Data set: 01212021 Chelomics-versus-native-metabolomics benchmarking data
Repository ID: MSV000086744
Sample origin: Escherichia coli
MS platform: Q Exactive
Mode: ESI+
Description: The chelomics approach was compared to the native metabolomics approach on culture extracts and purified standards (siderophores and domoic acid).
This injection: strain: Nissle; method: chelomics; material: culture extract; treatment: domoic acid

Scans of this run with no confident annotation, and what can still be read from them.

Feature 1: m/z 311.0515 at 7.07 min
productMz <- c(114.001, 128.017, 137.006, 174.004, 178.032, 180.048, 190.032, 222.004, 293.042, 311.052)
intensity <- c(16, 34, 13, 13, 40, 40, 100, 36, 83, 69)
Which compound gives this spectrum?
Tentatively O=C(O)C1CSC(C2CSC(c3ccccc3O)=N2)N1 (C13H14N2O3S2, [M+H]+).
Candidates for C13H14N2O3S2 [M+H]+, with the chance of each: O=C(O)C1CSC(C2CSC(c3ccccc3O)=N2)N1 0.69; something else 0.31
Fragment ions: 114.001 C4H4NOS+ loss of C9H11NO2S; 128.017 C5H6NOS+ loss of C8H9NO2S; 137.006 C7H5OS+ loss of C6H10N2O2S; 174.004 C6H8NOS2+ loss of C7H7NO2; 178.032 C9H8NOS+ loss of C4H7NO2S; 180.048 C9H10NOS+ loss of C4H5NO2S; 190.032 C10H8NOS+ loss of C3H7NO2S; 222.004 C10H8NOS2+ loss of C3H7NO2; 293.042 C13H13N2O2S2+ loss of H2O; 311.052 C13H15N2O3S2+ precursor

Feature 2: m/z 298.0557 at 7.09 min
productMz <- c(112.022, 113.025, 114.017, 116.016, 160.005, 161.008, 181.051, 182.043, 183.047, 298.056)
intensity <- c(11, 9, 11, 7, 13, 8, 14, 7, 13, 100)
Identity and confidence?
Formula: undetermined. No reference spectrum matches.

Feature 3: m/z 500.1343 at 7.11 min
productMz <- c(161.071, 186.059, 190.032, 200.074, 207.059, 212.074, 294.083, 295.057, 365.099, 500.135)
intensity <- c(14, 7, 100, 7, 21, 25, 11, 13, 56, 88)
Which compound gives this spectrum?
Ion C21H30N3O5S3+, likely [M+H]+ of C21H29N3O5S3; structure open.
Fragment ions: 161.071 C9H9N2O+; 186.059 C8H12NO2S+; 190.032 C10H8NOS+; 200.074 C9H14NO2S+; 207.059 C10H11N2OS+; 212.074 C10H14NO2S+; 294.083 C11H20NO4S2+; 295.057 C13H15N2O2S2+; 365.099 C17H21N2O3S2+ loss of C4H9NO2S; 500.135 C21H30N3O5S3+ precursor

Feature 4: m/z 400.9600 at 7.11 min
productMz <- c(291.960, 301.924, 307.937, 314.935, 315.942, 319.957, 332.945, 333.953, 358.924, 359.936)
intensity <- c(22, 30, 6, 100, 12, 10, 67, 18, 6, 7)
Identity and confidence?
Likely inorganic or metal-containing ion.

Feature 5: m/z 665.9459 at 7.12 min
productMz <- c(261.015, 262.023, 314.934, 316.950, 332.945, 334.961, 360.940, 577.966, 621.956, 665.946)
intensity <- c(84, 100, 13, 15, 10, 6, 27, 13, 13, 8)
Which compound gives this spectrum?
Likely inorganic or metal-containing ion.

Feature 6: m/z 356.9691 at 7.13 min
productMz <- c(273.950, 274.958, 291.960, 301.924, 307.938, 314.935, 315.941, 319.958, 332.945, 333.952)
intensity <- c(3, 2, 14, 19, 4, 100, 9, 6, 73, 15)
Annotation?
Likely inorganic or metal-containing ion.

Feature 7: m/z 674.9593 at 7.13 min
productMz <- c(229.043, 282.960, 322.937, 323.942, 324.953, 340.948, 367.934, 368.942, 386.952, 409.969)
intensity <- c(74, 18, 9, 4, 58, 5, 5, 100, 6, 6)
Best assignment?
Likely inorganic or metal-containing ion.

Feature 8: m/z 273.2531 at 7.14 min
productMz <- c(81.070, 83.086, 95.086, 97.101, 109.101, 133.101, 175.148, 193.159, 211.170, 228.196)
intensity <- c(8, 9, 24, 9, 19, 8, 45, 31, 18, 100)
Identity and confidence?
Mass differences fit C2H7N to 228.196. By mass alone: 97.101 C7H13+, 83.086 C6H11+. Formula: undetermined. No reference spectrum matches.

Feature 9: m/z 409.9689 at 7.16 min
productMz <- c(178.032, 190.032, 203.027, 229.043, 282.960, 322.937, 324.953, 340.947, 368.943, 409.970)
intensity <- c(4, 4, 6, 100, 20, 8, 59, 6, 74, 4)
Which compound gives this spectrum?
Likely inorganic or metal-containing ion.

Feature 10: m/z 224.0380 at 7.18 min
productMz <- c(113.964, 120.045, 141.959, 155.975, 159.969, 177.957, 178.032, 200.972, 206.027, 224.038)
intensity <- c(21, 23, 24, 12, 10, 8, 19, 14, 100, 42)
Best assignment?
Tentatively Dihydroaeruginoic acid, O=C(O)C1CSC(c2ccccc2O)=N1 (C10H9NO3S, [M+H]+).
Candidates for C10H9NO3S [M+H]+, with the chance of each: Dihydroaeruginoic acid, O=C(O)C1CSC(c2ccccc2O)=N1 0.65; something else 0.35
Fragment ions: 113.964 C3NO2S+ loss of C7H10O; 120.045 C7H6NO+ loss of C3H4O2S; 141.959 C4NO3S+ loss of C6H10; 178.032 C9H8NOS+ loss of CH2O2; 206.027 C10H8NO2S+ loss of H2O; 224.038 C10H10NO3S+ precursor

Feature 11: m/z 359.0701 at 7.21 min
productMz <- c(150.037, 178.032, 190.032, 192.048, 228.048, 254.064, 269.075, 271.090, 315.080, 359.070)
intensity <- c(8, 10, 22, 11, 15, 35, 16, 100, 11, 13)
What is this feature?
Mass differences fit CO2 to 315.080. Formula candidates: C17H15N2O5S+ 0.68. If right, neutral C17H14N2O5S, [M+H]+. Under C17H15N2O5S+: fragments: 315.080 C16H15N2O3S+, 271.090 C15H15N2OS+, 269.075 C15H13N2OS+, 254.064 C15H12NOS+, 228.048 C13H10NOS+, 192.048 C10H10NOS+, 190.032 C10H8NOS+, 178.032 C9H8NOS+, 150.037 C8H8NS+. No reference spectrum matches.

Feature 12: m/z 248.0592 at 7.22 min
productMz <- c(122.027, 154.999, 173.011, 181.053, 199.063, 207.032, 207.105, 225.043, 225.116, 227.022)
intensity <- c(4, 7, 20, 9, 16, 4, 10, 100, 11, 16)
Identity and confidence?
Likely siloxane background ion.

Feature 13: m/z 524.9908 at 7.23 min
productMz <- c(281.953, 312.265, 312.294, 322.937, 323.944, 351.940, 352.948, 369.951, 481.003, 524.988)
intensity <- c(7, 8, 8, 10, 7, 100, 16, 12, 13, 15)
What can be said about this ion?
Likely inorganic or metal-containing ion.

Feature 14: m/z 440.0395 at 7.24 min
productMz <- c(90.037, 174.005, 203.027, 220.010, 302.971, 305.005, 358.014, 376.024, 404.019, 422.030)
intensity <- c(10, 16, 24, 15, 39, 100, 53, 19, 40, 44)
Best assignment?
Ion formula probably C17H18N3O5S3+.
Fragment ions: 90.037 C3H8NS+; 174.005 C6H8NOS2+; 203.027 C10H7N2OS+; 220.010 C7H10NO3S2+; 302.971 C13H7N2OS3+ loss of C4H11NO4; 305.005 C13H9N2O3S2+ loss of C4H9NO2S; 358.014 C16H12N3OS3+ loss of CH6O4; 376.024 C16H14N3O2S3+ loss of CH2O2 + H2O; 404.019 C17H14N3O3S3+ loss of 2 H2O; 422.030 C17H16N3O4S3+ loss of H2O

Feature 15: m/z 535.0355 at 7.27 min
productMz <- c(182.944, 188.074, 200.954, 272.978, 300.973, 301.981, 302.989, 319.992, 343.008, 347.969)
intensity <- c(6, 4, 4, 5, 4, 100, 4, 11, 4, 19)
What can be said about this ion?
Likely inorganic or metal-containing ion.

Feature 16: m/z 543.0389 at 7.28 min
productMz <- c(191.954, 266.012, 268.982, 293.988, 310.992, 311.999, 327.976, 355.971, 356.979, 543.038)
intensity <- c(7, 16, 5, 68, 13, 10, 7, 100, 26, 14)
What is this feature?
Likely inorganic or metal-containing ion.

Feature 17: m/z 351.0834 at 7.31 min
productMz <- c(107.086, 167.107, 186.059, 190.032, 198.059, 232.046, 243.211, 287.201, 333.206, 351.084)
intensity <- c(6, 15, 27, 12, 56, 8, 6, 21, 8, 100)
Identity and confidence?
Ion C16H19N2O3S2+, likely [M+H]+ of C16H18N2O3S2; structure open.
Fragment ions: 107.086 C8H11+; 167.107 C10H15O2+ loss of C6H4N2OS2; 186.059 C8H12NO2S+ loss of C8H7NOS; 190.032 C10H8NOS+ loss of C6H11NO2S; 198.059 C9H12NO2S+ loss of C7H7NOS; 232.046 C9H14NO2S2+ loss of C7H5NO; 351.084 C16H19N2O3S2+ precursor

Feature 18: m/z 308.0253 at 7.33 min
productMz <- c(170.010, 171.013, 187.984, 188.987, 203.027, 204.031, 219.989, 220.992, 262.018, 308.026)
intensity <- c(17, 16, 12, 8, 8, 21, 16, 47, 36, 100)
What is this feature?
Ion formula probably C13H11N2O3S2+. The selected precursor is its M+1 isotope peak.

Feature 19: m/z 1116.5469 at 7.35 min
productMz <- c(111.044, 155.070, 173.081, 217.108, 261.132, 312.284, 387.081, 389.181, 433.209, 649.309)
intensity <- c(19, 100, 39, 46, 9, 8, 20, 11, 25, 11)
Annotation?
Ion formula probably C50H86NO26+.
Fragment ions: 111.044 C6H7O2+; 155.070 C8H11O3+; 173.081 C8H13O4+; 217.108 C10H17O5+; 261.132 C12H21O6+; 389.181 C18H29O9+; 433.209 C20H33O10+; 649.309 C30H49O15+

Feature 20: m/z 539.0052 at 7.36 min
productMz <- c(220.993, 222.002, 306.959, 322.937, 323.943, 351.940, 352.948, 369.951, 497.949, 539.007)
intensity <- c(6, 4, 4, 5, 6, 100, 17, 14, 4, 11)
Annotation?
Likely inorganic or metal-containing ion.

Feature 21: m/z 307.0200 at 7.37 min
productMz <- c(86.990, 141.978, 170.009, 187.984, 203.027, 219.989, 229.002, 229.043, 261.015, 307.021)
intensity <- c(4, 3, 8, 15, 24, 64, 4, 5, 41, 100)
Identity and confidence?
Tentatively O=C(O)C1CSC(c2csc(-c3ccccc3O)n2)=N1 (C13H10N2O3S2, [M+H]+). Likely class: Carboxylic acids and derivatives.
Candidates for C13H10N2O3S2 [M+H]+, with the chance of each: O=C(O)C1CSC(c2csc(-c3ccccc3O)n2)=N1 0.53; C=COc1ccc2nc(C3=NC(C(=O)O)CS3)sc2c1 0.06; O=C(O)C1CSC(C=Cc2nc3ccc(O)cc3s2)=N1 0.03; something else 0.38
Fragment ions: 86.990 C3H3OS+; 141.978 C5H4NS2+ loss of C8H7NO3; 170.009 C7H8NS2+ loss of C6H3NO3; 187.984 C6H6NO2S2+ loss of C7H5NO; 203.027 C10H7N2OS+ loss of C3H4O2S; 219.989 C10H6NOS2+ loss of C3H5NO2; 229.043 C12H9N2OS+ loss of CH2O2S; 261.015 C12H9N2OS2+ loss of CH2O2; 307.021 C13H11N2O3S2+ precursor

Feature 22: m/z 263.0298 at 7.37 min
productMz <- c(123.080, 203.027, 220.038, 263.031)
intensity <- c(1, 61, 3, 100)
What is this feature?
Formula candidates: C8H11ClF3O4+ 0.85; C12H11N2OS2+ 0.15. If right, neutral C8H10ClF3O4, [M+H]+. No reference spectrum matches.

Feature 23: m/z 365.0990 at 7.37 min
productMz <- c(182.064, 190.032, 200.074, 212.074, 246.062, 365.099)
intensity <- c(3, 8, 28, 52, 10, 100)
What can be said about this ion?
Ion formula probably C17H21N2O3S2+.
Fragment ions: 182.064 C9H12NOS+ loss of C8H9NO2S; 190.032 C10H8NOS+ loss of C7H13NO2S; 200.074 C9H14NO2S+ loss of C8H7NOS; 212.074 C10H14NO2S+ loss of C7H7NOS; 246.062 C10H16NO2S2+ loss of C7H5NO; 365.099 C17H21N2O3S2+ precursor

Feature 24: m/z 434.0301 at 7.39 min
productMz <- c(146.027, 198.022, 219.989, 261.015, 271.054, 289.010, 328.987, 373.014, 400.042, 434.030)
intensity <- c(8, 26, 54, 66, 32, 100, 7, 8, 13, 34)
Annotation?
Ion C18H16N3O4S3+, likely [M+H]+ of C18H15N3O4S3; structure open.
Candidates for C18H15N3O4S3 [M+H]+, with the chance of each: O=C(O)C1CSC(CC(=O)C2CSC(c3csc(-c4ccccc4O)n3)=N2)=N1 (in silico) 0.16; something else 0.84
Fragment ions: 146.027 C5H8NO2S+; 198.022 C8H8NO3S+; 219.989 C10H6NOS2+; 261.015 C12H9N2OS2+ loss of C6H7NO3S; 271.054 C14H11N2O2S+ loss of C4H5NO2S2; 289.010 C13H9N2O2S2+ loss of C5H7NO2S; 328.987 C15H9N2OS3+ loss of C3H7NO3; 373.014 C17H13N2O2S3+ loss of CH3NO2; 400.042 C18H14N3O4S2+ loss of H2S; 434.030 C18H16N3O4S3+ precursor

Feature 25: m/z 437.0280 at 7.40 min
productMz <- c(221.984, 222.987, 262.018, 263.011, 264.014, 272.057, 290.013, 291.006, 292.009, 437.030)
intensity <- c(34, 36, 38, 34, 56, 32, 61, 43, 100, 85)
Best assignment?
Likely iron adduct ion: FeC17H16N3O6Na+.

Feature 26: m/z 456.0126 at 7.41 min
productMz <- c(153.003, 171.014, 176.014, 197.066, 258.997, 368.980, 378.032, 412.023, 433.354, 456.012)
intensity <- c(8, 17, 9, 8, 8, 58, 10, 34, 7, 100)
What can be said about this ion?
Ion C18H15N3NaO4S3+, likely [M+Na]+ of C18H15N3O4S3; structure open. Another ion of the same compound would help confirm this.
Fragment ions: 368.980 C15H10N2NaO2S3+ loss of C3H5NO2; 412.023 C17H15N3NaO2S3+ loss of CO2; 456.012 C18H15N3NaO4S3+ precursor

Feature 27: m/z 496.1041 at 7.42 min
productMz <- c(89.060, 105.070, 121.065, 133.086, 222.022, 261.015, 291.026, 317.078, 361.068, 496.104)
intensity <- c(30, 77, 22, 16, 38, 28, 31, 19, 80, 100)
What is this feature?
Ion formula probably C21H26N3O5S3+.
Fragment ions: 105.070 C8H9+; 121.065 C8H9O+; 222.022 C10H8NO3S+; 261.015 C12H9N2OS2+; 291.026 C13H11N2O2S2+; 317.078 C16H17N2OS2+ loss of C5H9NO4S; 361.068 C17H17N2O3S2+ loss of C4H9NO2S; 496.104 C21H26N3O5S3+ precursor

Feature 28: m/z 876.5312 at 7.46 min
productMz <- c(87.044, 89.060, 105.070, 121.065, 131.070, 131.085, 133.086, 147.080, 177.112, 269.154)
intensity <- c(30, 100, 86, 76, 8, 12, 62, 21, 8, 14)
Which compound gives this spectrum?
Ion C44H78NO16+, likely [M+NH4]+ of C44H74O16; structure open.
Fragment ions: 87.044 C4H7O2+; 89.060 C4H9O2+; 105.070 C8H9+; 121.065 C8H9O+; 131.070 C6H11O3+; 131.085 C10H11+; 133.086 C6H13O3+; 147.080 C10H11O+; 177.112 C8H17O4+; 269.154 C18H21O2+

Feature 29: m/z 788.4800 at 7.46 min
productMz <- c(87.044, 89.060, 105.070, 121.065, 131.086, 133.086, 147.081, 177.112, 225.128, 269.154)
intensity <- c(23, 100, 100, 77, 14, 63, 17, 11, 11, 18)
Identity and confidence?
Ion C40H70NO14+, likely [M+NH4]+ of C40H66O14; structure open.
Fragment ions: 87.044 C4H7O2+; 89.060 C4H9O2+; 105.070 C8H9+; 121.065 C8H9O+; 131.086 C10H11+; 133.086 C6H13O3+; 147.081 C10H11O+; 177.112 C8H17O4+; 225.128 C16H17O+; 269.154 C18H21O2+

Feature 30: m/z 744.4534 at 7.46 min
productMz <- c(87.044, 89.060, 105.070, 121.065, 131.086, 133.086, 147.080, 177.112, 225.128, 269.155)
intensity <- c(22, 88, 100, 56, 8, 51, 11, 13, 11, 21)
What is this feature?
Ion C38H66NO13+, likely [M+NH4]+ of C38H62O13; structure open.
Fragment ions: 87.044 C4H7O2+; 89.060 C4H9O2+; 105.070 C8H9+; 121.065 C8H9O+; 131.086 C10H11+; 133.086 C6H13O3+; 147.080 C10H11O+; 177.112 C8H17O4+; 225.128 C16H17O+; 269.155 C18H21O2+

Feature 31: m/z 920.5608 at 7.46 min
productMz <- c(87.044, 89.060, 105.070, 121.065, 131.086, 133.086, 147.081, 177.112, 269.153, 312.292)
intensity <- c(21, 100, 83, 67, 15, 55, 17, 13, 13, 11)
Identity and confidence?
Ion C46H82NO17+, likely [M+NH4]+ of C46H78O17; structure open.
Fragment ions: 87.044 C4H7O2+; 89.060 C4H9O2+; 105.070 C8H9+; 121.065 C8H9O+; 131.086 C10H11+; 133.086 C6H13O3+; 147.081 C10H11O+; 177.112 C8H17O4+; 269.153 C18H21O2+

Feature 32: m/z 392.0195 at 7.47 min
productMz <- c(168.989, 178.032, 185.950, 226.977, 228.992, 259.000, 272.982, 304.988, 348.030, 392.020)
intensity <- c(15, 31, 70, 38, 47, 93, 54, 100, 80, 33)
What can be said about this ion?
Ion formula probably C16H14N3O3S3+.
Candidates for C16H13N3O3S3 [M+H]+, with the chance of each: O=C(O)C1CSC(c2csc(C3CSC(c4ccccc4O)=N3)n2)=N1 (in silico) 0.18; something else 0.82
Fragment ions: 168.989 C6H5N2S2+; 178.032 C9H8NOS+; 226.977 C8H7N2S3+ loss of C8H7NO3; 228.992 C8H9N2S3+ loss of C8H5NO3; 259.000 C12H7N2OS2+ loss of C4H7NO2S; 272.982 C9H9N2O2S3+ loss of C7H5NO; 304.988 C13H9N2OS3+ loss of C3H5NO2; 348.030 C15H14N3OS3+ loss of CO2; 392.020 C16H14N3O3S3+ precursor

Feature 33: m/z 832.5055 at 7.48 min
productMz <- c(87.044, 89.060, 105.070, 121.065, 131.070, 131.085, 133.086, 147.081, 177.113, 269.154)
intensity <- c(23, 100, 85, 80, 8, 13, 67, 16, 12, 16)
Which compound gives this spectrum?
Ion C42H74NO15+, likely [M+NH4]+ of C42H70O15; structure open.
Fragment ions: 87.044 C4H7O2+; 89.060 C4H9O2+; 105.070 C8H9+; 121.065 C8H9O+; 131.070 C6H11O3+; 131.085 C10H11+; 133.086 C6H13O3+; 147.081 C10H11O+; 177.113 C8H17O4+; 269.154 C18H21O2+

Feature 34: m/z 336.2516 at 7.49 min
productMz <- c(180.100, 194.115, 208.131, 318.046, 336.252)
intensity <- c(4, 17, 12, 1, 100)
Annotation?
Ion formula probably C18H35NNaO3+. This scan alone may not settle the call.
Candidates for C18H35NO3 [M+Na]+, with the chance of each: N-palmitoylglycine, CCCCCCCCCCCCCCCC(=O)NCC(=O)O 0.22; something else 0.78
Fragment ions: 180.100 C8H15NNaO2+ loss of C10H20O; 194.115 C9H17NNaO2+ loss of C9H18O; 208.131 C10H19NNaO2+ loss of C8H16O; 336.252 C18H35NNaO3+ precursor
